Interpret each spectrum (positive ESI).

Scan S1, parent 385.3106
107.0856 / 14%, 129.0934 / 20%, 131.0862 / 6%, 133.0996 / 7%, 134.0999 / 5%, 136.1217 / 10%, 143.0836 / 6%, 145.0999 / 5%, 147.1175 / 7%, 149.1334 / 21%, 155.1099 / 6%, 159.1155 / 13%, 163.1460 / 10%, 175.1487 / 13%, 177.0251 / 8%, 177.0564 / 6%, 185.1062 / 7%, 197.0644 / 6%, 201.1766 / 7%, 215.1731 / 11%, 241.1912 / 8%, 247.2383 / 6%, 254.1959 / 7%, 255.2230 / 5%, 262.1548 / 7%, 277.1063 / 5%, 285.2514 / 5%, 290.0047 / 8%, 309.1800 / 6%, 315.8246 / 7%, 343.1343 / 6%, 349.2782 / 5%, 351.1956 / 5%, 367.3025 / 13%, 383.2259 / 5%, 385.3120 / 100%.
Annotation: Tentative composition C26H41O2+. RT 4.4 min.

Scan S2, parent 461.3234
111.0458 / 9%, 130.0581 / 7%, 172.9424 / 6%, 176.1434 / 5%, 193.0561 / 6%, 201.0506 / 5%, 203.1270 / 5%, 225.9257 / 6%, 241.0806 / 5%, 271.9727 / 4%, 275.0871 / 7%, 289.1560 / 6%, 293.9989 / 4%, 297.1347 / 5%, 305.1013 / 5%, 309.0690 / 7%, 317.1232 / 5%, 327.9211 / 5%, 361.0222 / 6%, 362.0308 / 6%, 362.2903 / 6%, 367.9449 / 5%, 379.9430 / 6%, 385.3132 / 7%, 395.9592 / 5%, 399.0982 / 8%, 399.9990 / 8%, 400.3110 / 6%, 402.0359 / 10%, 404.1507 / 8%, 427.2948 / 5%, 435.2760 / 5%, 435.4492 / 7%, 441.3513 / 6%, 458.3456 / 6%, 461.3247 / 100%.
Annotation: Tentative composition C28H45O5+. A better scan would help confirm this. RT 4.5 min.

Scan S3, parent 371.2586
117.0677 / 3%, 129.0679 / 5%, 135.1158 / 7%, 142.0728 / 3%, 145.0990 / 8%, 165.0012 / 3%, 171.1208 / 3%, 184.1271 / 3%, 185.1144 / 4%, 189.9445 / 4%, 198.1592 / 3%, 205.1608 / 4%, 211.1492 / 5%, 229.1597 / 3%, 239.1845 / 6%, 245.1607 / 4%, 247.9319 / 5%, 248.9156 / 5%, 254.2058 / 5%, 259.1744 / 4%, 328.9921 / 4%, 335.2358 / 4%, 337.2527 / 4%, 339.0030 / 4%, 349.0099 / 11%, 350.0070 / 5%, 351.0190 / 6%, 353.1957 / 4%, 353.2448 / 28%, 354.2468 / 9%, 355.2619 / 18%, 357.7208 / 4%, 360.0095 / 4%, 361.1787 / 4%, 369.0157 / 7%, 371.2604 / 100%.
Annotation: Tentative composition C24H35O3+. May be an in-source fragment. RT 4.5 min.

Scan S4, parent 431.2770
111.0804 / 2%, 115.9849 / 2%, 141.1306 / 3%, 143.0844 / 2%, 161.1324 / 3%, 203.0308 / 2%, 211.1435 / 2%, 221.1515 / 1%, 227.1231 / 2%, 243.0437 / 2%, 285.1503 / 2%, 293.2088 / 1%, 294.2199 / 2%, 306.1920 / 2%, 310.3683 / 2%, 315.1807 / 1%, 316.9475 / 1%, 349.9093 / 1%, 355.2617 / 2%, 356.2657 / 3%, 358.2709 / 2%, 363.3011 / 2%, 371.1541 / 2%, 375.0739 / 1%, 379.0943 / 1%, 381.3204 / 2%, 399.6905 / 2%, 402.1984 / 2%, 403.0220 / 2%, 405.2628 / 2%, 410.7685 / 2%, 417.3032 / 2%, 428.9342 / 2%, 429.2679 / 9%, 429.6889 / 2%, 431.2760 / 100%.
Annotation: Tentative composition C24H40NaO5+. RT 4.5 min.

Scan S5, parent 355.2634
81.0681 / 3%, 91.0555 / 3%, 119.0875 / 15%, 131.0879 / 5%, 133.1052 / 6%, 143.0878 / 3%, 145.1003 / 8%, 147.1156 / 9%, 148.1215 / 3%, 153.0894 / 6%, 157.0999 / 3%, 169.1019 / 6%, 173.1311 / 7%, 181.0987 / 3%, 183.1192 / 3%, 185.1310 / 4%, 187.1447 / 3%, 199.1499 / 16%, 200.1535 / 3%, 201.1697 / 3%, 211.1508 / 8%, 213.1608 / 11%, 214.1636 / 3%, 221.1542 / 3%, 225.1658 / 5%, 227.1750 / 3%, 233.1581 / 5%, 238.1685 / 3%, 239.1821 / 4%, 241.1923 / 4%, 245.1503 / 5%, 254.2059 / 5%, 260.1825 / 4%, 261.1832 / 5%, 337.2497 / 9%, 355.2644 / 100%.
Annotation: Composition C24H35O2+; not identified further. May be an in-source fragment. RT 4.5 min.

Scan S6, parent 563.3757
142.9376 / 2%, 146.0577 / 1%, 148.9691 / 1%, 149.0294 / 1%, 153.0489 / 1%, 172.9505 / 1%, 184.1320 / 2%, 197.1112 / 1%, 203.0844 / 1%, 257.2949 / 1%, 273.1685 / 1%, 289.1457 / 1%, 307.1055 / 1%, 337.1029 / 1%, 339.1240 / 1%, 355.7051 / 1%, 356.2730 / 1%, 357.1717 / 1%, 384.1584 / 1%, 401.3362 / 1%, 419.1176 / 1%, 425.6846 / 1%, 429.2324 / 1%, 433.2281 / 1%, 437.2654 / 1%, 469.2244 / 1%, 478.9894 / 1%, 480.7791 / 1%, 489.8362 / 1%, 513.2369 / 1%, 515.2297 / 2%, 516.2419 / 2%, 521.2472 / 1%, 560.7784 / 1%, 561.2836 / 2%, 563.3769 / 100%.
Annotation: Tentative composition C27H56NaO10+. Another ion of the same compound would help confirm this. RT 4.6 min.

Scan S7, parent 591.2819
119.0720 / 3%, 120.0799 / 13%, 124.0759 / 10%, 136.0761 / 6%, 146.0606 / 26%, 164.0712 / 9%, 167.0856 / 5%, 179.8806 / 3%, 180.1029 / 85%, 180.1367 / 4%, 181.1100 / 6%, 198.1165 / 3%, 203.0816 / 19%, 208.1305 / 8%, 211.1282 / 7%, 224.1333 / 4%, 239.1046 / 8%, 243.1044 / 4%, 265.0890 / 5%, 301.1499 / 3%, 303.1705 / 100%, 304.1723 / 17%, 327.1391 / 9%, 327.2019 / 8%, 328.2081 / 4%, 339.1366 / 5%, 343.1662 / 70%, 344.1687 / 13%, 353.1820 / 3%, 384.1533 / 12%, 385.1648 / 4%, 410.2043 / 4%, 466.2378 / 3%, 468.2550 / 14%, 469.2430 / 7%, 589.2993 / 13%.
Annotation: Ranked ion formulas (unconfirmed): C32H39N4O7+ (96% of fragment height). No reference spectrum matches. RT 4.6 min.

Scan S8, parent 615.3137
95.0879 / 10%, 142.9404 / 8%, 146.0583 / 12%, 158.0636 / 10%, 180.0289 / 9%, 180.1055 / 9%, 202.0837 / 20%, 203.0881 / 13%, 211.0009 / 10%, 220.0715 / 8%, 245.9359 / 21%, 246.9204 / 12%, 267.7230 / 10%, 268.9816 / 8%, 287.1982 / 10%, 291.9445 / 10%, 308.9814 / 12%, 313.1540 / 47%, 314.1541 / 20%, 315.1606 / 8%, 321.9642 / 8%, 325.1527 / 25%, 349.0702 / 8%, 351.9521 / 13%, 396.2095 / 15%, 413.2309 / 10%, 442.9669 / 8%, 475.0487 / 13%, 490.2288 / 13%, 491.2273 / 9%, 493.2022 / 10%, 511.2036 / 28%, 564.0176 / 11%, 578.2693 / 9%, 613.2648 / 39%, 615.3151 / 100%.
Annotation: C33H44N4NaO6+; most likely C33H44N4O6 as [M+Na]+. No structure assigned. A better scan would help confirm this. Confidence 0.71. RT 4.7 min.
Annotated peaks: 146.0583 = C7H9NNaO+ | 180.0289 = C8H6NO4+ | 203.0881 = C7H16NaO5+ | 314.1541 = C22H20NO+ | 615.3151 = C33H44N4NaO6+ precursor
Possible structures for C33H44N4O6 [M+Na]+ (probability): Urobilinogen, CCC1=C(C)C(Cc2[nH]c(Cc3[nH]c(CC4NC(=O)C(C)=C4CC)c(C)c3CCC(=O)O)c(CCC(=O)O)c2C)NC1=O (0.29) | none of these (0.71)

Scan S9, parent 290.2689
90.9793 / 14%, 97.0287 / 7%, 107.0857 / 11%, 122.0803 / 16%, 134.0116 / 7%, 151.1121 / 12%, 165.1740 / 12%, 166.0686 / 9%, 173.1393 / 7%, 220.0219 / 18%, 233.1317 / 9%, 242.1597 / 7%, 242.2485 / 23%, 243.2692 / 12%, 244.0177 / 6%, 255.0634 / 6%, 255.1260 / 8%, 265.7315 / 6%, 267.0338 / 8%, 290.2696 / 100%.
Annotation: Tentative composition C16H36NO3+. A better scan would help confirm this. RT 4.7 min.

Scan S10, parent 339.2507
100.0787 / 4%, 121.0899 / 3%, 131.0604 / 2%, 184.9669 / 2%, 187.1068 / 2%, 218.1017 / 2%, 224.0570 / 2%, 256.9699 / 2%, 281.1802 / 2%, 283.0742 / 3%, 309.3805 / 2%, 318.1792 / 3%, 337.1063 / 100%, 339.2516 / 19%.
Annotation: Tentative composition C18H36NaO4+. A better scan would help confirm this. Some main peaks are unassigned, so the spectrum may be mixed. RT 4.7 min.

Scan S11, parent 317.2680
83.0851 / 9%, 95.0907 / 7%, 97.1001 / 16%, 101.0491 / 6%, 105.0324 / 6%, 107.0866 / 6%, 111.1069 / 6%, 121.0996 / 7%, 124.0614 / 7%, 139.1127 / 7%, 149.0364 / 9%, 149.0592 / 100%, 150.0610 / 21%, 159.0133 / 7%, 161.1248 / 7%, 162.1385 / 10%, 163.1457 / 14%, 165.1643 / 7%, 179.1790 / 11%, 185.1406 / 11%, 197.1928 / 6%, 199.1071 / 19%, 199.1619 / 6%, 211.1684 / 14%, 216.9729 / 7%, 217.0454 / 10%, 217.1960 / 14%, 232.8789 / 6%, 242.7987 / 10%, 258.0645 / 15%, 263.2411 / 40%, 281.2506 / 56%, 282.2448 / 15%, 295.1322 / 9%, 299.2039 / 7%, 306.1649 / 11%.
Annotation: Tentative composition C18H37O4+. A better scan would help confirm this. RT 4.7 min.

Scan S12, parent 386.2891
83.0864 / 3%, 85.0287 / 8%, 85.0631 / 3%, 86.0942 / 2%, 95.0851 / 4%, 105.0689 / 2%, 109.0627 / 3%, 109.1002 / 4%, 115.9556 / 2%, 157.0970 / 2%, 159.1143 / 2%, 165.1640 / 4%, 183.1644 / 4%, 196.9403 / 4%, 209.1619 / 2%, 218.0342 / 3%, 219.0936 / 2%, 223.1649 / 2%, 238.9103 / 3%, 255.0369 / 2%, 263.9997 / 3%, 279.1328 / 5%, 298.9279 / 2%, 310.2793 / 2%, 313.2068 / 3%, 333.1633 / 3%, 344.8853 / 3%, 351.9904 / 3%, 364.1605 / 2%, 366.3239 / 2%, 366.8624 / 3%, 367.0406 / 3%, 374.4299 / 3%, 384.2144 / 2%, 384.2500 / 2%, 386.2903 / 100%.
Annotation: Tentative composition C21H40NO5+. A better scan would help confirm this. RT 4.8 min.

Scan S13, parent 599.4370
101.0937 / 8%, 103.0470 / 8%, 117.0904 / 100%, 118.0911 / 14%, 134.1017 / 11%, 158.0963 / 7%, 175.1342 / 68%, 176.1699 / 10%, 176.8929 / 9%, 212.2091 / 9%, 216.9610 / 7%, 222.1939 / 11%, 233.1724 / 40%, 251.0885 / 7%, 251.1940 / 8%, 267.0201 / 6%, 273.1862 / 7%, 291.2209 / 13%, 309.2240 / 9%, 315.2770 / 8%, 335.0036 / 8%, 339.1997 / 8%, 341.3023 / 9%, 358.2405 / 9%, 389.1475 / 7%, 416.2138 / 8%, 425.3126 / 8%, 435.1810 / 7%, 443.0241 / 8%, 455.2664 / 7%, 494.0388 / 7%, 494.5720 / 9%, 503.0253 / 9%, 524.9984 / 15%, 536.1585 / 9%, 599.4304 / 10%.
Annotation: [M+H]+ of C30H62O11; best candidate, uncertain: PPG (10), CC(O)COC(C)COC(C)COC(C)COC(C)COC(C)COC(C)COC(C)COC(C)COC(C)CO. Class: Organooxygen compounds. Confidence 0.51. RT 4.9 min.
Annotated peaks: 117.0904 = C6H13O2+ | 175.1342 = C9H19O3+ | 273.1862 = C18H25O2+ | 339.1997 = C15H31O8+ | 425.3126 = C21H45O8+ (C9H18O3 lost) | 599.4304 = C30H63O11+ precursor
Possible structures for C30H62O11 [M+H]+ (probability): PPG (10), CC(O)COC(C)COC(C)COC(C)COC(C)COC(C)COC(C)COC(C)COC(C)COC(C)CO (0.51) | CC(O)COC(C)COC(C)COC(C)COC(C)COCC(C)OCC(C)OCC(C)OCC(C)OCC(C)O (0.17) | none of these (0.32)

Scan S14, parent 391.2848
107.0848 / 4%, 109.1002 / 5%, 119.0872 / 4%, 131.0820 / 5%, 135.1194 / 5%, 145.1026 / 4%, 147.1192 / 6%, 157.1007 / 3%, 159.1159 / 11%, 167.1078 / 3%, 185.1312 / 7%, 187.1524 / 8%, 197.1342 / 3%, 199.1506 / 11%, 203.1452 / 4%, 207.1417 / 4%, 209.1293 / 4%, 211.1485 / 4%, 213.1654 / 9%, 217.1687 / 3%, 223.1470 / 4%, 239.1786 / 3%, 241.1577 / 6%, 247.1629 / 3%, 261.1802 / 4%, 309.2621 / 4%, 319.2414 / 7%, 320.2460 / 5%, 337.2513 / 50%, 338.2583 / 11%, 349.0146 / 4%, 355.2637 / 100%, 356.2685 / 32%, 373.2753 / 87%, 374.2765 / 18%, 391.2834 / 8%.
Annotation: [M+H-H2O]+ of C24H40O5; probably cholic acid, CC(CCC(=O)O)C1CCC2C3C(O)CC4CC(O)CCC4(C)C3CC(O)C12C or a near isomer. Class: Steroids and steroid derivatives. Confidence 0.74. RT 4.9 min.
Annotated peaks: 107.0848 = C8H11+ | 109.1002 = C8H13+ | 159.1159 = C12H15+ | 185.1312 = C14H17+ | 211.1485 = C16H19+ (C8H20O4 lost) | 319.2414 = C24H31+ (H8O4 lost) | 337.2513 = C24H33O+ (3 H2O lost) | 355.2637 = C24H35O2+ (2 H2O lost) | 373.2753 = C24H37O3+ (H2O lost) | 391.2834 = C24H39O4+ precursor
Possible structures (probability): cholic acid, CC(CCC(=O)O)C1CCC2C3C(O)CC4CC(O)CCC4(C)C3CC(O)C12C as [M+H-H2O]+ (0.35) | CC(CCC(=O)O)C1CCC2C3CCC4CC(O)CCC4(C)C34OC4CC12C as [M+H]+ (0.04) | 3beta-Hydroxy-11-oxo-5beta-cholan-24-oic Acid, CC(CCC(=O)O)C1CCC2C3CCC4CC(O)CCC4(C)C3C(=O)CC12C as [M+H]+ (0.04) | CC(CCC(=O)O)C1CCC2C3C(O)CC4CC(O)CCC4(C)C3C(O)CC12C as [M+H-H2O]+ (0.04) | 3alpha,12alpha,15alpha-Trihydroxy-5beta-cholan-24-oic Acid, CC(CCC(=O)O)C1CC(O)C2C3CCC4CC(O)CCC4(C)C3CC(O)C12C as [M+H-H2O]+ (0.04) | none of these (0.49)

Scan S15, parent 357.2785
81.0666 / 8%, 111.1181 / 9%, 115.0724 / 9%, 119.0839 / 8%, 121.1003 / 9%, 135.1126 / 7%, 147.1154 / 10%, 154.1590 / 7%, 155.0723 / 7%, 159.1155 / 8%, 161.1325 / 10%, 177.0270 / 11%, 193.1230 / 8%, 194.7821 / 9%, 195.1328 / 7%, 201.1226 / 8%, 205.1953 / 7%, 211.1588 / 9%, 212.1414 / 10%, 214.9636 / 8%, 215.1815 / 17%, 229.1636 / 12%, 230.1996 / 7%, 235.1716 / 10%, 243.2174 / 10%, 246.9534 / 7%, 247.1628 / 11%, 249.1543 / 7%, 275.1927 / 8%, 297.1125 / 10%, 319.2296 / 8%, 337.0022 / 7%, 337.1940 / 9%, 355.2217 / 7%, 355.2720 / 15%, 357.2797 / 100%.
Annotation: Composition C24H37O2+; not identified further. A better scan would help confirm this. RT 4.9 min.

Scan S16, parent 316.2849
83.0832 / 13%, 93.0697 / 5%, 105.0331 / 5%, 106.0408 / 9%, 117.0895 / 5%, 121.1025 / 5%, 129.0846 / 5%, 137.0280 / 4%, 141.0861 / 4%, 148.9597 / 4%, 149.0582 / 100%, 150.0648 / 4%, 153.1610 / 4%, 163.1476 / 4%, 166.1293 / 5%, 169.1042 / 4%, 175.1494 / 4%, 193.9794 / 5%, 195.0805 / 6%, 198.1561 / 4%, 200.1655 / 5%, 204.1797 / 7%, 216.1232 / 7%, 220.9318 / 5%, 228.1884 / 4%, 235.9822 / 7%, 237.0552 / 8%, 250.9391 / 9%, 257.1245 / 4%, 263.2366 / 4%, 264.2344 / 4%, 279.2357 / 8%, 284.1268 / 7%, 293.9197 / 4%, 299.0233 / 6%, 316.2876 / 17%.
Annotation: Tentative composition C18H38NO3+. RT 5.0 min.

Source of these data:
Source: Homo sapiens
MS platform: impact
Material: feces
Time: day 6
Clinical group: healthy
Method: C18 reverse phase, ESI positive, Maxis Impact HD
Extract: ethanol-water (9:1)
Project: Malawi Legume Study
